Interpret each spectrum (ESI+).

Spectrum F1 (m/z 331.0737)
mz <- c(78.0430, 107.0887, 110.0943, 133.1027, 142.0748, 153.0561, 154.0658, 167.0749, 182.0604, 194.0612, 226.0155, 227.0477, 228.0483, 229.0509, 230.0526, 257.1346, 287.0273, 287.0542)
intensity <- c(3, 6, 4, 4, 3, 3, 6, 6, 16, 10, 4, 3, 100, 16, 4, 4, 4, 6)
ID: Best ion formula, uncertain: C16H15N2O4S+. It comes off at 296 s.

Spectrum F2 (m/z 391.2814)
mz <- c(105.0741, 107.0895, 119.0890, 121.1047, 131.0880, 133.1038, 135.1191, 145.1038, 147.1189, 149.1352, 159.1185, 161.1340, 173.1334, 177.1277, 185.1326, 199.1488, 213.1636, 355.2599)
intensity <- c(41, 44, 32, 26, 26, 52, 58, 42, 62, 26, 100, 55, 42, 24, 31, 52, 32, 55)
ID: Composition C24H39O4+; not identified further. This scan alone may not settle the call. Some main peaks are unassigned, so the spectrum may be mixed. It comes off at 299 s.

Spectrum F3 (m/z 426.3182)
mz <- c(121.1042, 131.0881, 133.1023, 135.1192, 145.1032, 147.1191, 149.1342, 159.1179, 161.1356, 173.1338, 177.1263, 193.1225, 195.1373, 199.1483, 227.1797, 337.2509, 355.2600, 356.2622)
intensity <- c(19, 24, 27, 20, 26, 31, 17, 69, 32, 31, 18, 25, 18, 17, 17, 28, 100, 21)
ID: Composition C24H44NO5+; not identified further. It comes off at 299 s.

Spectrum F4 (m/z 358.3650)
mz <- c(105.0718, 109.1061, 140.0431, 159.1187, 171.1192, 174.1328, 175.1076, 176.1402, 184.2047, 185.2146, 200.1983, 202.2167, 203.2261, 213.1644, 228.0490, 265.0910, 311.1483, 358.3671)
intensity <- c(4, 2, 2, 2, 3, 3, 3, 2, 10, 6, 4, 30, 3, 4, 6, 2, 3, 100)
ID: Best ion formula, uncertain: C22H48NO2+. It comes off at 283 s.

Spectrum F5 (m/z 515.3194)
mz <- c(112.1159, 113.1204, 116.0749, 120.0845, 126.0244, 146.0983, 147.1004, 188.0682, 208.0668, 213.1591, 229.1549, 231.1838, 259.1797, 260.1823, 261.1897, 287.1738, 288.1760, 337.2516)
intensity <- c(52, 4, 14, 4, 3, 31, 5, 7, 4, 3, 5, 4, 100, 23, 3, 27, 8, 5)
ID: Likely formula C28H42N4O5 ([M+H]+, ion C28H43N4O5+). Class: Carboxylic acids and derivatives. It comes off at 304 s.

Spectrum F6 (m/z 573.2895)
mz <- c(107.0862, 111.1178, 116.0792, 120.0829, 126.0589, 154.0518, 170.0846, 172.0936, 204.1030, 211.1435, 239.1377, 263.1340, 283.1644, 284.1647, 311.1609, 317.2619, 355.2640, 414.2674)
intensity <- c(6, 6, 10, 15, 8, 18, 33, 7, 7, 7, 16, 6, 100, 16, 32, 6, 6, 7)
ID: Best ion formula, uncertain: C29H41N4O8+. This scan alone may not settle the call. It comes off at 307 s.

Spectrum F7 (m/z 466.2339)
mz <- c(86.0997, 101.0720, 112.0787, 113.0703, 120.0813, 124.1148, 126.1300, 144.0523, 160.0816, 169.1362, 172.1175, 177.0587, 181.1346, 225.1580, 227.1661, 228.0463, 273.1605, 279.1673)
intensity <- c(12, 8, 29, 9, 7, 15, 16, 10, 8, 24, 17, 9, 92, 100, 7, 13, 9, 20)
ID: Small ions: 120.0813 C8H10N+, 101.0720 C4H9N2O+. No confident formula. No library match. It comes off at 287 s.

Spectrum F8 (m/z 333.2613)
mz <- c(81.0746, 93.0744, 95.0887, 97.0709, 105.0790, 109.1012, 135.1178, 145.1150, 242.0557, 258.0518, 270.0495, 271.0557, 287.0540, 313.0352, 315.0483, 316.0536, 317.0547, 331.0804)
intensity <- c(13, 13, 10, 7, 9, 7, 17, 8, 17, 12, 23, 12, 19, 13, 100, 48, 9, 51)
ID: Best ion formula, uncertain: C18H37O5+. This scan alone may not settle the call. Some main peaks are unassigned, so the spectrum may be mixed. It comes off at 290 s.

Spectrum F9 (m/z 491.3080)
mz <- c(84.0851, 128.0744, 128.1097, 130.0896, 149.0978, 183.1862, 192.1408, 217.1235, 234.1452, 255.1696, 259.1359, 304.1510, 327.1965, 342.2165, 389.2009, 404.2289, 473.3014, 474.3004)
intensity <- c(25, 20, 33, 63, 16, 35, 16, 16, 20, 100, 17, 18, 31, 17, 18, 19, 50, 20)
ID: Precursor loses H2O to 473.3014. Best ion formula, uncertain: C27H43N2O6+. This scan alone may not settle the call. It comes off at 306 s.

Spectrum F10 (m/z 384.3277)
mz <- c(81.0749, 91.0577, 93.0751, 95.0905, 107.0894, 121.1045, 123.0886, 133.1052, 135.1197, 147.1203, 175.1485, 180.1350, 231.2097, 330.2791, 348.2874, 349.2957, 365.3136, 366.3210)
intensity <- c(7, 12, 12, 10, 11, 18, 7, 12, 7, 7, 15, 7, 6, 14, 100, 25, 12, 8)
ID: Candidate ion formulas, none certain: C23H46NOS+ (score 0.25, explains 42%). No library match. It comes off at 307 s.

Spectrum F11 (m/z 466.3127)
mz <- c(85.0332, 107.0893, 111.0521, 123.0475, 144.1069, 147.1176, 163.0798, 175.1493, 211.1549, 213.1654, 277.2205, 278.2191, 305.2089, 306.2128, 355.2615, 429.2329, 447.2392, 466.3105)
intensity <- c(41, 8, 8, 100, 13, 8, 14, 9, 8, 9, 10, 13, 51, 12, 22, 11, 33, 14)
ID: Composition C26H44NO6+; not identified further. Some main peaks are unassigned, so the spectrum may be mixed. It comes off at 313 s.

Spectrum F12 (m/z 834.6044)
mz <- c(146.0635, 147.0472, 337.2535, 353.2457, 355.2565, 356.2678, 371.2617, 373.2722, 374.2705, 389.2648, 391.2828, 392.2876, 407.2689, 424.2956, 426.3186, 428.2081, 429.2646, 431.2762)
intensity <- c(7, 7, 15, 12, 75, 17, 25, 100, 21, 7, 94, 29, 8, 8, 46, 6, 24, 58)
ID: Best ion formula, uncertain: C48H84NO10+. Class: Steroids and steroid derivatives. It comes off at 315 s.

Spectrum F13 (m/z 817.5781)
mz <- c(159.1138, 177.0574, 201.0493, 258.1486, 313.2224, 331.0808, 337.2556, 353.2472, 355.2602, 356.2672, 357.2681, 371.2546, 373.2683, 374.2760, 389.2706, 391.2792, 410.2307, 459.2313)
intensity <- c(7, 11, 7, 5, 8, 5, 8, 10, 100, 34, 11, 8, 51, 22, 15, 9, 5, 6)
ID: Composition C48H81O10+; not identified further. Some main peaks are unassigned, so the spectrum may be mixed. It comes off at 296 s.

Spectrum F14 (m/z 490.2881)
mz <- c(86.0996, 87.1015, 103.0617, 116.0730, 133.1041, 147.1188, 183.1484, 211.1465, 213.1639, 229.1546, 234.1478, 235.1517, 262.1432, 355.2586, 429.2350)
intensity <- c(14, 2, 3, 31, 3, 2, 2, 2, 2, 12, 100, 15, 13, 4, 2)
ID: Best ion formula, uncertain: C26H40N3O6+. This scan alone may not settle the call. It comes off at 300 s.

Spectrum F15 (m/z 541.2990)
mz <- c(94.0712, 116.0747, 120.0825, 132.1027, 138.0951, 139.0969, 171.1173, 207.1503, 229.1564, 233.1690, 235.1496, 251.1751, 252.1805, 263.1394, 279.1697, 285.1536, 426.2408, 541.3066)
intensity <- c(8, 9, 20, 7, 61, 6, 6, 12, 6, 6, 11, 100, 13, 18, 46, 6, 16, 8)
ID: Best ion formula, uncertain: C29H41N4O6+. This scan alone may not settle the call. It comes off at 308 s.

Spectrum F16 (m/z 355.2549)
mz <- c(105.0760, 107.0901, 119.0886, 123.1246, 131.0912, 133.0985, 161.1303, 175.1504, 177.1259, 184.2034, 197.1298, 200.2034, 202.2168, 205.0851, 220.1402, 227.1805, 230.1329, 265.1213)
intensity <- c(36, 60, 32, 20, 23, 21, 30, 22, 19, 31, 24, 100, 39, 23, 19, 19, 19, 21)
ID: No confident formula. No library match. It comes off at 292 s.

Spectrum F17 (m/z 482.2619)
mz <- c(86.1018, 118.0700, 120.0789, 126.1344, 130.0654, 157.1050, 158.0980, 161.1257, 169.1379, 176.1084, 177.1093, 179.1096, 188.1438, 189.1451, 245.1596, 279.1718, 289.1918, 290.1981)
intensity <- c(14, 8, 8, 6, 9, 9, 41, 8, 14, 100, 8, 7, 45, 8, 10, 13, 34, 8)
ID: Small ions: 130.0654 C9H8N+. No confident formula. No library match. It comes off at 315 s.

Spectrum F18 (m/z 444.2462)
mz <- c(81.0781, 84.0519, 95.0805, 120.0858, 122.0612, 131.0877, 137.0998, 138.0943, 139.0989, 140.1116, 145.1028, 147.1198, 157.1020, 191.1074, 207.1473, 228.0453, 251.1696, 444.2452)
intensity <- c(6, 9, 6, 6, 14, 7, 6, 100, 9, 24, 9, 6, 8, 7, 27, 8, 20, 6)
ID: Small ions: 157.1020 C12H13+, 122.0612 C7H8NO+. No confident formula. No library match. It comes off at 311 s.

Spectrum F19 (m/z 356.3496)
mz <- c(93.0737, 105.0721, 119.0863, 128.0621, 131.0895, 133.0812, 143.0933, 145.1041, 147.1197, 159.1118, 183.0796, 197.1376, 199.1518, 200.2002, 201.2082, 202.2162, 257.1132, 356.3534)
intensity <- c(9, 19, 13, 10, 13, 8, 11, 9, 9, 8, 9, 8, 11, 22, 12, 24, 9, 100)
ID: Best ion formula, uncertain: C22H46NO2+. It comes off at 294 s.

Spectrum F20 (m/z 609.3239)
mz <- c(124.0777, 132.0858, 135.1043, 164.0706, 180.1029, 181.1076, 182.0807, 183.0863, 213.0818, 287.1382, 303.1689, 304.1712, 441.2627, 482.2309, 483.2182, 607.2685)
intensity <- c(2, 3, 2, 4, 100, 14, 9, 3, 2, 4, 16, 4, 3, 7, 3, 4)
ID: Likely formula C33H44N4O7 ([M+H]+, ion C33H45N4O7+). Class: Tetrapyrroles and derivatives. It comes off at 285 s.
Chance of each structure for C33H44N4O7 [M+H]+: CCC1=C(C)C(Cc2[nH]c(Cc3[nH]c(CC4NC(=O)C(C)=C4CCO)c(C)c3CCC(=O)O)c(CCC(=O)O)c2C)NC1=O, p=0.30; CC=C1C(=O)NC(Cc2[nH]c(Cc3[nH]c(=CC4NC(=O)C(C)C4CC)c(=CO)c3CCC(=O)O)c(CCC(=O)O)c2C)C1C, p=0.04; CCC1C(=O)NC(Cc2[nH]c(Cc3[nH]c(C=C4NC(=O)C(C)C4CC)c(C)c3CCC(=O)O)c(CCC(=O)O)c2C)C1=CO, p=0.04; none of these, p=0.62

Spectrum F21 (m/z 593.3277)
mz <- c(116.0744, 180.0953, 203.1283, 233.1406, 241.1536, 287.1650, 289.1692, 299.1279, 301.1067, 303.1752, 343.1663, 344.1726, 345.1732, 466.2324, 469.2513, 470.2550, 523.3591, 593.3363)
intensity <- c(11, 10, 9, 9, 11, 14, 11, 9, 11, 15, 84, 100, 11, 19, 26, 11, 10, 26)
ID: Likely formula C33H44N4O6 ([M+H]+, ion C33H45N4O6+). Class: Tetrapyrroles and derivatives. This scan alone may not settle the call. It comes off at 296 s.
Chance of each structure for C33H44N4O6 [M+H]+: CCC1=C(C)C(=O)NC1CC1=NC(=Cc2[nH]c(CC3NC(=O)C(CC)C3C)c(C)c2CCC(=O)O)C(CCC(=O)O)=C1C (in silico), p=0.10; CCC=C(C)C(Cc1[nH]c(C=C2N=C(CC3NC(=O)C(C)=C3CC)C(C)=C2CCC(=O)O)c(CCC(=O)O)c1C)NC=O, p=0.03; none of these, p=0.87

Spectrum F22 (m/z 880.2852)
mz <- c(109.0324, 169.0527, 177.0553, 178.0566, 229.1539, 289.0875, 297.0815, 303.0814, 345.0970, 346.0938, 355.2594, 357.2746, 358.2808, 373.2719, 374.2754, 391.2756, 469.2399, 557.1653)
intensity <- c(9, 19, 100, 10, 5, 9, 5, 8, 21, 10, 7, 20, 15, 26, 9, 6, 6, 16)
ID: Best ion formula, uncertain: C40H50NO21+. It comes off at 319 s.
Chance of each structure for C40H46O21 [M+NH4]+: COc1cc(C=CC(=O)OCC2OC(COC(C)=O)(OC3OC(COC(C)=O)C(OC(C)=O)C(O)C3OC(C)=O)C(OC(=O)C=Cc3ccc(O)c(OC)c3)C2O)ccc1O, p=0.15; COc1cc(C=CC(=O)OCC2OC(COC(C)=O)(OC3OC(COC(C)=O)C(OC(C)=O)C(OC(C)=O)C3O)C(OC(=O)C=Cc3ccc(O)c(OC)c3)C2O)ccc1O, p=0.04; COc1cc(C=CC(=O)OCC2OC(COC(C)=O)(OC3OC(COC(C)=O)C(O)C(OC(C)=O)C3OC(C)=O)C(OC(=O)C=Cc3ccc(O)c(OC)c3)C2O)ccc1O, p=0.04; none of these, p=0.77

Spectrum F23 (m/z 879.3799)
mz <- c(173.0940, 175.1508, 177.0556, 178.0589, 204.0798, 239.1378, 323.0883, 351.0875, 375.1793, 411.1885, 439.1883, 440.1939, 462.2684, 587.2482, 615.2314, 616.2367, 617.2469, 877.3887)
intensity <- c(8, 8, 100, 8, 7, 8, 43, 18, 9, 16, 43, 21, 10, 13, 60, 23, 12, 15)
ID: Best ion formula, uncertain: C48H55N4O12+. This scan alone may not settle the call. It comes off at 279 s.

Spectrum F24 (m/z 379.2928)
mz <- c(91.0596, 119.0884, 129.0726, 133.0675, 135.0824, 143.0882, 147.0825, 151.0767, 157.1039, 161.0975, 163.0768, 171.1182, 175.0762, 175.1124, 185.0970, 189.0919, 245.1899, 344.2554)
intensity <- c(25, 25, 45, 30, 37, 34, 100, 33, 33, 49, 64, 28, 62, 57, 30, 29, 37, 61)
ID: Small ions: 171.1182 C13H15+, 151.0767 C9H11O2+. No confident formula. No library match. It comes off at 305 s.

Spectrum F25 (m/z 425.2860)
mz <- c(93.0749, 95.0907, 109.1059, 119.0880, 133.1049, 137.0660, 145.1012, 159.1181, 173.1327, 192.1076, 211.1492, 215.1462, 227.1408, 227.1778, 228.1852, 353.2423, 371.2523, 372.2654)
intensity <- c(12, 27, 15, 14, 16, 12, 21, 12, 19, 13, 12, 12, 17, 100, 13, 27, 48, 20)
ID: Best ion formula, uncertain: C24H41O6+. It comes off at 279 s.

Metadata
Organism: Mus musculus
Acquired on: maXis 4G
Study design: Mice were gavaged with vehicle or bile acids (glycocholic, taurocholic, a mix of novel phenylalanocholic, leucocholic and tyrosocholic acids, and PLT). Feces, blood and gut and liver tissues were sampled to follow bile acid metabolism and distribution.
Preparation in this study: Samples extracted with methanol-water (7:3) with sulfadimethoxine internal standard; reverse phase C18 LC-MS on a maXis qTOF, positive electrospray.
Run details: treatment: taurocholic acid gavage; material: feces; extract: methanol-water (7:3)
Title: Bile acids gavage experiment
